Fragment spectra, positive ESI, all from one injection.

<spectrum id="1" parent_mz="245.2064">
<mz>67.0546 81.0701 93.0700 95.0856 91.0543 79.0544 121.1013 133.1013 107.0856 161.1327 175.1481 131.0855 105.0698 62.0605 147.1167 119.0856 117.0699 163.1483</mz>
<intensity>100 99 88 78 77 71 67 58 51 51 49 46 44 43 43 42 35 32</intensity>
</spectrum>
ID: Unassigned. tR 313 s.

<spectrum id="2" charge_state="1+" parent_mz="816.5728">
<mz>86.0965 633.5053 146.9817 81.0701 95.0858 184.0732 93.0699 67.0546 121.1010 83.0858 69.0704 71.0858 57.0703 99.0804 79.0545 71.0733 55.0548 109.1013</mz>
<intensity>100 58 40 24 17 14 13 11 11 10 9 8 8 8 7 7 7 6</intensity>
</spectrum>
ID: Small ions: 109.1013 C8H13+, 99.0804 C6H11O+, 95.0858 C7H11+, 93.0699 C7H9+, 86.0965 C5H12N+, 83.0858 C6H11+, 81.0701 C6H9+, 79.0545 C6H7+, 71.0858 C5H11+, 69.0704 C5H9+, 67.0546 C5H7+, 57.0703 C4H9+, 55.0548 C4H7+. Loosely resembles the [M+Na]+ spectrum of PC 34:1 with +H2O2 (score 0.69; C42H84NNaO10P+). tR 447 s.

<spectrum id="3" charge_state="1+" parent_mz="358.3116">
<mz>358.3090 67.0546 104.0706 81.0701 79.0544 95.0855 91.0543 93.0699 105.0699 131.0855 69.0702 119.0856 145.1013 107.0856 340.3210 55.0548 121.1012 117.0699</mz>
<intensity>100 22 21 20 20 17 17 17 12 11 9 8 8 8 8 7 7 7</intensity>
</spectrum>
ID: C24H40NO+; most likely C24H39NO as [M+H]+. No structure assigned. (p = 0.76). tR 361 s.
Assigned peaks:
  55.0548 C4H7+
  67.0546 C5H7+
  69.0702 C5H9+
  79.0544 C6H7+
  81.0701 C6H9+
  91.0543 C7H7+
  93.0699 C7H9+
  95.0855 C7H11+
  105.0699 C8H9+
  107.0856 C8H11+
  117.0699 C9H9+
  119.0856 C9H11+
  131.0855 C10H11+
  145.1013 C11H13+
  358.3090 C24H40NO+ (precursor)

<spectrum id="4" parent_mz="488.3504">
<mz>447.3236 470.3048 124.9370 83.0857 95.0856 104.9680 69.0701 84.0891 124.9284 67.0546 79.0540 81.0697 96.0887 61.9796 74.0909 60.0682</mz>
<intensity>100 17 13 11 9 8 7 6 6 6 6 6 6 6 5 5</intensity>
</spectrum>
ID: Small ions: 95.0856 C7H11+, 83.0857 C6H11+, 81.0697 C6H9+, 79.0540 C6H7+, 69.0701 C5H9+, 67.0546 C5H7+. Tentative formulas, best first: C26H51NO5P+ (56% of fragment height). tR 509 s.

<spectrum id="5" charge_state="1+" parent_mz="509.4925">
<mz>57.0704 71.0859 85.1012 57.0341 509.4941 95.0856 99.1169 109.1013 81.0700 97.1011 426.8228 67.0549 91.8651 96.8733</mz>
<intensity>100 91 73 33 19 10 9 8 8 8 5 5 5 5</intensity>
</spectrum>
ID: Best ion formula, uncertain: C33H65O3+. (p = 0.80). tR 517 s.
Assigned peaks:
  57.0341 C3H5O+
  57.0704 C4H9+
  67.0549 C5H7+
  71.0859 C5H11+
  81.0700 C6H9+
  85.1012 C6H13+
  95.0856 C7H11+
  97.1011 C7H13+
  99.1169 C7H15+
  109.1013 C8H13+
  509.4941 C33H65O3+ (precursor)

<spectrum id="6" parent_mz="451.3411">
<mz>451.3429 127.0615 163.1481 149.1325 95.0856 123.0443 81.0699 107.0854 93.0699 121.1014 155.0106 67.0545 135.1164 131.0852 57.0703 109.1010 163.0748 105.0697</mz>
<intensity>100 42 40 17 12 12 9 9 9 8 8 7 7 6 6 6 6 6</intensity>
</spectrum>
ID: Small ions: 163.1481 C12H19+, 149.1325 C11H17+, 135.1164 C10H15+, 131.0852 C10H11+, 123.0443 C7H7O2+, 109.1010 C8H13+, 107.0854 C8H11+, 105.0697 C8H9+, 95.0856 C7H11+, 93.0699 C7H9+, 81.0699 C6H9+, 67.0545 C5H7+, 57.0703 C4H9+. tR 408 s.

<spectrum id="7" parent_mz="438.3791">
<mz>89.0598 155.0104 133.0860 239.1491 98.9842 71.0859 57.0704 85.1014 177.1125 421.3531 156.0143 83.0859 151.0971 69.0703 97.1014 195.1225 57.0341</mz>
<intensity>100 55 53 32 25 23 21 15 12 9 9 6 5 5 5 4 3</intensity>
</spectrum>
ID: C23H52NO6+; most likely C23H48O6 as [M+NH4]+. No structure assigned. Class: Organooxygen compounds. (p = 0.74). tR 454 s.
Possible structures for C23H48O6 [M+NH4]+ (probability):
  2-[2-[2-[2-(2-tridecoxyethoxy)ethoxy]ethoxy]ethoxy]ethanol, CCCCCCCCCCCCCOCCOCCOCCOCCOCCO, p=0.39
  CCCCCCCCC(CCCC)OCCOCCOCCOCCOCCO, p=0.05
  CCCCCCCC(CCCCC)OCCOCCOCCOCCOCCO, p=0.03
  not listed, p=0.53
Assigned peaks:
  57.0704 C4H9+
  69.0703 C5H9+
  71.0859 C5H11+
  83.0859 C6H11+
  85.1014 C6H13+
  97.1014 C7H13+
  151.0971 C6H15O4+
  195.1225 C8H19O5+
  239.1491 C10H23O6+
  421.3531 C23H49O6+

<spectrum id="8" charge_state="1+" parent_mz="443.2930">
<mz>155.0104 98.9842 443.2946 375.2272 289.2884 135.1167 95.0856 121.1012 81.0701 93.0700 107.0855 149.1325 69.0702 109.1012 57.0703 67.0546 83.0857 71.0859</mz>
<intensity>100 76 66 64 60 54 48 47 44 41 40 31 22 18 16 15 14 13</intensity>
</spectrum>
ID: Small ions: 149.1325 C11H17+, 135.1167 C10H15+, 109.1012 C8H13+, 107.0855 C8H11+, 95.0856 C7H11+, 93.0700 C7H9+, 83.0857 C6H11+, 81.0701 C6H9+, 71.0859 C5H11+, 69.0702 C5H9+, 67.0546 C5H7+, 57.0703 C4H9+. tR 481 s.

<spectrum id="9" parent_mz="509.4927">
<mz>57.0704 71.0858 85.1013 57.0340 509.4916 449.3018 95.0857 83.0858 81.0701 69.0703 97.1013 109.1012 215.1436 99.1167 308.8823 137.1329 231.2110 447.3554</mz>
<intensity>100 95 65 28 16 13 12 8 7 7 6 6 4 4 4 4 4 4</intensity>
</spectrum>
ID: Best ion formula, uncertain: C33H65O3+. (p = 0.80). tR 493 s.
Assigned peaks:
  57.0340 C3H5O+
  57.0704 C4H9+
  69.0703 C5H9+
  71.0858 C5H11+
  81.0701 C6H9+
  83.0858 C6H11+
  85.1013 C6H13+
  95.0857 C7H11+
  97.1013 C7H13+
  99.1167 C7H15+
  109.1012 C8H13+
  509.4916 C33H65O3+ (precursor)

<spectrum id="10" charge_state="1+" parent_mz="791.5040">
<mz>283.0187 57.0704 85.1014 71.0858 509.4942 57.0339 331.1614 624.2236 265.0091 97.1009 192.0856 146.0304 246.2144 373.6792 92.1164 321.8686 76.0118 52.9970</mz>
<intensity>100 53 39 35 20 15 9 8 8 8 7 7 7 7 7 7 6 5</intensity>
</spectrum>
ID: Small ions: 97.1009 C7H13+, 85.1014 C6H13+, 71.0858 C5H11+, 57.0704 C4H9+, 57.0339 C3H5O+. tR 508 s.

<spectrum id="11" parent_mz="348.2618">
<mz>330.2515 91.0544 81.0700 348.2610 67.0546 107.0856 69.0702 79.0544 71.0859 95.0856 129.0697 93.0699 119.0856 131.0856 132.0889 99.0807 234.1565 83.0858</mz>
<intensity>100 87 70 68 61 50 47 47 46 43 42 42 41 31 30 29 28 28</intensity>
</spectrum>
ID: Losses from the precursor: H2O to 330.2515. Small ions: 131.0856 C10H11+, 129.0697 C10H9+, 119.0856 C9H11+, 107.0856 C8H11+, 99.0807 C6H11O+, 95.0856 C7H11+, 93.0699 C7H9+, 91.0544 C7H7+, 83.0858 C6H11+, 81.0700 C6H9+, 79.0544 C6H7+, 71.0859 C5H11+, 69.0702 C5H9+, 67.0546 C5H7+. Tentative formulas, best first: C18H35N3NaO2+ (96% of fragment height). tR 312 s.

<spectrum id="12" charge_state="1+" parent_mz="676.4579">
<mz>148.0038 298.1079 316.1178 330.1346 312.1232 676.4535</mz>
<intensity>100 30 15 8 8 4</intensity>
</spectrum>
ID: Best ion formula, uncertain: C37H67NNaO6S+. (p = 0.52). tR 488 s.

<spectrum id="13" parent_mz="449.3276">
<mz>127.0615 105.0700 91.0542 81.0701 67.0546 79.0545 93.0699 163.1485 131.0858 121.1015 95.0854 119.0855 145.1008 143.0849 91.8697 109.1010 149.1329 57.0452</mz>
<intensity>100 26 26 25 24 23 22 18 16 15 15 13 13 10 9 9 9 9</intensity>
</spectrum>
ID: Best ion formula, uncertain: C27H45O5+. This scan alone may not settle the call. (p = 0.69). tR 403 s.
Assigned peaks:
  67.0546 C5H7+
  79.0545 C6H7+
  81.0701 C6H9+
  91.0542 C7H7+
  93.0699 C7H9+
  95.0854 C7H11+
  105.0700 C8H9+
  109.1010 C8H13+
  119.0855 C9H11+
  131.0858 C10H11+
  143.0849 C11H11+
  145.1008 C11H13+
  149.1329 C11H17+
  163.1485 C12H19+

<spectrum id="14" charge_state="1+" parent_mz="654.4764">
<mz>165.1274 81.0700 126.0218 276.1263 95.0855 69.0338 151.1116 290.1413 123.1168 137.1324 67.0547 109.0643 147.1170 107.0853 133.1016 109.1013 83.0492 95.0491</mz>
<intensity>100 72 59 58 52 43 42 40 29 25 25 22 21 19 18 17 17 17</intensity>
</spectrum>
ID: Small ions: 165.1274 C11H17O+, 151.1116 C10H15O+, 147.1170 C11H15+, 137.1324 C10H17+, 133.1016 C10H13+, 123.1168 C9H15+, 109.1013 C8H13+, 109.0643 C7H9O+, 107.0853 C8H11+, 95.0855 C7H11+, 95.0491 C6H7O+, 83.0492 C5H7O+, 81.0700 C6H9+, 69.0338 C4H5O+, 67.0547 C5H7+. Tentative formulas, best first: C37H68NO6S+ (97% of fragment height). tR 497 s.

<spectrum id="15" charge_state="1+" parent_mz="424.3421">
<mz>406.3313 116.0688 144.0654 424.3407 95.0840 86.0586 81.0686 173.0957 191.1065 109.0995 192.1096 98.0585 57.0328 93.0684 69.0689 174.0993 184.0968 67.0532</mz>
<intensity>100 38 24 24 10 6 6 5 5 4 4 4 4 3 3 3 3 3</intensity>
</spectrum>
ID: Losses from the precursor: H2O to 406.3313. Small ions: 144.0654 C6H10NO3+. tR 485 s.

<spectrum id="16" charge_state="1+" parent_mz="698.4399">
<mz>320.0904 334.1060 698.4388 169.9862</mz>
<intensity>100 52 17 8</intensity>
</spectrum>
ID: Best ion formula, uncertain: C42H61NNaO6+. This ion alone may not settle the call. (p = 0.60). tR 497 s.
Assigned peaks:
  320.0904 C17H15NNaO4+
  334.1060 C18H17NNaO4+
  698.4388 C42H61NNaO6+ (precursor)

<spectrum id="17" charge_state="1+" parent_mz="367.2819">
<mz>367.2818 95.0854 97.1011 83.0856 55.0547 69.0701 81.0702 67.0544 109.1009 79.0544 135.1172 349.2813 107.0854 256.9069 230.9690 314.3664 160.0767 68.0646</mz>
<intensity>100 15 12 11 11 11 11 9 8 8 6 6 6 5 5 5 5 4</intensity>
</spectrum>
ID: Likely the lipid MG 17:0 (C20H40O4, [M+Na]+). This ion alone may not settle the call. (p = 0.71). tR 485 s.
Assigned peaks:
  55.0547 C4H7+
  67.0544 C5H7+
  69.0701 C5H9+
  79.0544 C6H7+
  81.0702 C6H9+
  83.0856 C6H11+
  95.0854 C7H11+
  97.1011 C7H13+
  107.0854 C8H11+
  109.1009 C8H13+
  135.1172 C10H15+
  367.2818 C20H40NaO4+ (precursor)

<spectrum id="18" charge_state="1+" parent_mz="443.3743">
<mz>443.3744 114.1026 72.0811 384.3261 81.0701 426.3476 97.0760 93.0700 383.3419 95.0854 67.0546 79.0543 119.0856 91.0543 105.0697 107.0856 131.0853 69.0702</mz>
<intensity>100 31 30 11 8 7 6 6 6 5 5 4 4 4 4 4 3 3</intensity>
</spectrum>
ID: C27H47N4O+; most likely C27H46N4O as [M+H]+. No structure assigned. (p = 0.80). tR 395 s.
Assigned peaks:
  67.0546 C5H7+
  69.0702 C5H9+
  72.0811 C4H10N+
  79.0543 C6H7+
  81.0701 C6H9+
  91.0543 C7H7+
  93.0700 C7H9+
  95.0854 C7H11+
  97.0760 C5H9N2+
  105.0697 C8H9+
  107.0856 C8H11+
  114.1026 C5H12N3+
  119.0856 C9H11+
  131.0853 C10H11+
  383.3419 C26H43N2+
  384.3261 C26H42NO+
  426.3476 C27H44N3O+
  443.3744 C27H47N4O+ (precursor)

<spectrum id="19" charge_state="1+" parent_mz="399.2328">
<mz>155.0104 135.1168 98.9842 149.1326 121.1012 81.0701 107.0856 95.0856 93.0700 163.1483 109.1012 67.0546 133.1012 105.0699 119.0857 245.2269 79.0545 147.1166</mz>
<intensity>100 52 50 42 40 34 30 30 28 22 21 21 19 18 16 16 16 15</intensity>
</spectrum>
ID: Small ions: 163.1483 C12H19+, 149.1326 C11H17+, 147.1166 C11H15+, 135.1168 C10H15+, 133.1012 C10H13+, 119.0857 C9H11+, 109.1012 C8H13+, 107.0856 C8H11+, 105.0699 C8H9+, 95.0856 C7H11+, 93.0700 C7H9+, 81.0701 C6H9+, 79.0545 C6H7+, 67.0546 C5H7+. tR 314 s.

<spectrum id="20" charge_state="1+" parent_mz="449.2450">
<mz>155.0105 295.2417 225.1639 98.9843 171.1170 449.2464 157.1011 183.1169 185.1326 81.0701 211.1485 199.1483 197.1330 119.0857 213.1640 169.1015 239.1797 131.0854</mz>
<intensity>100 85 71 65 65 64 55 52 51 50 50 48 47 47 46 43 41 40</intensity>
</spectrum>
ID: Small ions: 171.1170 C13H15+, 169.1015 C13H13+, 157.1011 C12H13+, 131.0854 C10H11+, 119.0857 C9H11+, 81.0701 C6H9+. Tentative formulas, best first: C25H38O5P+ (100% of fragment height). tR 334 s.

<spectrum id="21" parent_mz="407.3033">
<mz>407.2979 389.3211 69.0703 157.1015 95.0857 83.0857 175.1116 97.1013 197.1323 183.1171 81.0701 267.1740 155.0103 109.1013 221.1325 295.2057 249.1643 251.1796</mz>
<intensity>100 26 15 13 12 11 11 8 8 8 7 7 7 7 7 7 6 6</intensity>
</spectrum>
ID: Small ions: 157.1015 C12H13+, 109.1013 C8H13+, 97.1013 C7H13+, 95.0857 C7H11+, 83.0857 C6H11+, 81.0701 C6H9+, 69.0703 C5H9+. tR 465 s.

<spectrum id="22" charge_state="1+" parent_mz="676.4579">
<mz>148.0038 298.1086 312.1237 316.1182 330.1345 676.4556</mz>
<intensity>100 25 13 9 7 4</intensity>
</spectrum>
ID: Best ion formula, uncertain: C37H67NNaO6S+. (p = 0.52). tR 512 s.
Assigned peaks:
  298.1086 C12H21NNaO4S+
  676.4556 C37H67NNaO6S+ (precursor)

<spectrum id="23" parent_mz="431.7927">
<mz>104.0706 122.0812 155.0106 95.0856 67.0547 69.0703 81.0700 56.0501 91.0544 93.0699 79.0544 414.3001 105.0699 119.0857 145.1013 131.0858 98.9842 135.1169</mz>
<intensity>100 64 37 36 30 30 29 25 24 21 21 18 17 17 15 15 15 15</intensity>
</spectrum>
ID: Small ions: 145.1013 C11H13+, 135.1169 C10H15+, 131.0858 C10H11+, 122.0812 C4H12NO3+, 119.0857 C9H11+, 105.0699 C8H9+, 104.0706 C4H10NO2+, 95.0856 C7H11+, 93.0699 C7H9+, 91.0544 C7H7+, 81.0700 C6H9+, 79.0544 C6H7+, 69.0703 C5H9+, 67.0547 C5H7+. tR 407 s.

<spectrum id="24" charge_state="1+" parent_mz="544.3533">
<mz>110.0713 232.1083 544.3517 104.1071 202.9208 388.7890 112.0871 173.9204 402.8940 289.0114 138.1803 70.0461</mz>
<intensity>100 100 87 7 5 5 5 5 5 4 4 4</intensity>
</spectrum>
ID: Small ions: 110.0713 C5H8N3+, 104.1071 C5H14NO+. Tentative formulas, best first: C34H46N3O3+ (63% of fragment height). tR 451 s.

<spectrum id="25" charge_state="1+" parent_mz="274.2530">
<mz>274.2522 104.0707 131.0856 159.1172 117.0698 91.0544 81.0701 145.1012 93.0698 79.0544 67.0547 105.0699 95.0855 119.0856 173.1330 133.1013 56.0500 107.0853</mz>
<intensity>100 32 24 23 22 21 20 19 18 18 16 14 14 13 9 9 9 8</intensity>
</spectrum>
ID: Composition C19H32N+; not identified further. (p = 0.99). tR 288 s.
Possible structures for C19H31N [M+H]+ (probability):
  nonadeca-4,7,10,13,16-pentaen-1-amine, CCC=CCC=CCC=CCC=CCC=CCCCN, p=0.41
  CCCCCC=CC1(C=CCCCCN)C=CCC=C1, p=0.06
  not listed, p=0.53
Assigned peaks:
  56.0500 C3H6N+
  67.0547 C5H7+
  79.0544 C6H7+
  81.0701 C6H9+
  91.0544 C7H7+
  93.0698 C7H9+
  95.0855 C7H11+
  105.0699 C8H9+
  107.0853 C8H11+
  117.0698 C9H9+
  119.0856 C9H11+
  131.0856 C10H11+
  133.1013 C10H13+
  145.1012 C11H13+
  159.1172 C12H15+
  173.1330 C13H17+
  274.2522 C19H32N+ (precursor)

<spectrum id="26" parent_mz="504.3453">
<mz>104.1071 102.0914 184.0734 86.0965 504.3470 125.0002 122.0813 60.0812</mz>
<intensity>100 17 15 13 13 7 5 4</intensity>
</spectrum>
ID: C26H51NO6P+; most likely C26H50NO6P as [M+H]+. No structure assigned. (p = 0.89). tR 307 s.
Assigned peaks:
  86.0965 C5H12N+
  102.0914 C5H12NO+
  104.1071 C5H14NO+
  122.0813 C4H12NO3+
  125.0002 C2H6O4P+
  184.0734 C5H15NO4P+
  504.3470 C26H51NO6P+ (precursor)

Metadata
Source given for the study: environmental samples
Acquired on: Q Exactive
Method: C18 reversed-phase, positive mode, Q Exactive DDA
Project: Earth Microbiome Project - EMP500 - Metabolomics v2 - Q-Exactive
